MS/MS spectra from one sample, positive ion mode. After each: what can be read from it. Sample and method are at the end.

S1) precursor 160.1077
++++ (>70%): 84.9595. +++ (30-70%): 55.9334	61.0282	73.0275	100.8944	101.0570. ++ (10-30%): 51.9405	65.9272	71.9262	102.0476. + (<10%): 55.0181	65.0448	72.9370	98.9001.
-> Best ion formula, uncertain: C6H14N3O2+. This scan alone may not settle the call. Much of the strong signal is not assigned to this ion. Retention 26 s.

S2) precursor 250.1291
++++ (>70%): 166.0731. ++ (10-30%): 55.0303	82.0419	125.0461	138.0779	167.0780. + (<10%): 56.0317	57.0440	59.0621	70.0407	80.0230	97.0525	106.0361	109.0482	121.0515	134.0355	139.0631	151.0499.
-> Likely formula C11H15N5O2 ([M+H]+, ion C11H16N5O2+). Estimated probability 0.78. Retention 29 s.
Assigned peaks: 166.0731: C6H8N5O+; 151.0499: C7H7N2O2+; 138.0779: C5H8N5+; 134.0355: C6H4N3O+; 125.0461: C4H5N4O+; 121.0515: C5H5N4+; 80.0230: C3H2N3+; 57.0440: C2H5N2+; 55.0303: C2H3N2+

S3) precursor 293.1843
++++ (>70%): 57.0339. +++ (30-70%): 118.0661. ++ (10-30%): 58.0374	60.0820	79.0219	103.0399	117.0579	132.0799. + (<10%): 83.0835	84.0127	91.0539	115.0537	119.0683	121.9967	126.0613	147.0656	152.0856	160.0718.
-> Best ion formula, uncertain: C16H25N2O3+. Estimated probability 0.60. Retention 44 s.
Assigned peaks: 132.0799: C9H10N+; 118.0661: C8H8N+; 115.0537: C9H7+; 103.0399: C4H7O3+; 91.0539: C7H7+; 60.0820: C3H10N+; 57.0339: C3H5O+

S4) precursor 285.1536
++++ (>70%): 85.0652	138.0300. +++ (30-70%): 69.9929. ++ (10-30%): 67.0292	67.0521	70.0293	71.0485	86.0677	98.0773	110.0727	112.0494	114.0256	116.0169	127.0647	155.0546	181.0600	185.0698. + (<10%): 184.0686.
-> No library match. No formula scored well. By mass alone: 112.0494 C4H6N3O+, 70.0293 C3H4NO+, 67.0292 C3H3N2+. Retention 45 s.

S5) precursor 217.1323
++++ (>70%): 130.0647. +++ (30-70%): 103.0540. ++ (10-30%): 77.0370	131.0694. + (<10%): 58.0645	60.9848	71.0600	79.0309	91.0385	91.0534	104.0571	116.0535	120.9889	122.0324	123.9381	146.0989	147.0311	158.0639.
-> Likely formula C13H16N2O ([M+H]+, ion C13H17N2O+). Estimated probability 0.84. Retention 47 s.
Assigned peaks: 130.0647: C9H8N+; 103.0540: C8H7+; 77.0370: C6H5+; 71.0600: C3H7N2+; 58.0645: C3H8N+

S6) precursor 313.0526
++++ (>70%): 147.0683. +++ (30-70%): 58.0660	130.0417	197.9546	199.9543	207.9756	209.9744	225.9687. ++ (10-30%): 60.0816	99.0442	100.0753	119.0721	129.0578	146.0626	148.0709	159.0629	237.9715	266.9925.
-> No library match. No formula scored well. By mass alone: 60.0816 C3H10N+, 58.0660 C3H8N+. Retention 47 s.

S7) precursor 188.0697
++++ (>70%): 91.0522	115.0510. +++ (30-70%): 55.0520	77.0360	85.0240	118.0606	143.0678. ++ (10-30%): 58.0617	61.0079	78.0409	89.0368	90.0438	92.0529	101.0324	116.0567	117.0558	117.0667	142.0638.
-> Ion formula C11H10NO2+; adduct and structure open. Much of the strong signal is not assigned to this ion. Retention 50 s.

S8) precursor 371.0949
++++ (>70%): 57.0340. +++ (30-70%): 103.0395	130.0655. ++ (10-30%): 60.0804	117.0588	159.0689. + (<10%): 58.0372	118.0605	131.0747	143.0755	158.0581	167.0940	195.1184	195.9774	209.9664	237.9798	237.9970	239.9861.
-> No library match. No formula scored well. By mass alone: 130.0655 C9H8N+, 60.0804 C3H10N+, 57.0340 C3H5O+. Often a marker: 130.0655 (indole methylene); isomers are possible. Retention 74 s.

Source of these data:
Source given for the study: Marine sponges, algae and tunicates
Study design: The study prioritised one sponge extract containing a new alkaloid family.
Sample: material: marine sponge n-BuOH extract; extract: n-BuOH partition of EtOH extract; method: UPLC-QTOF MS/MS, Agilent 6545
Dataset: Marine Specimens Lab
MassIVE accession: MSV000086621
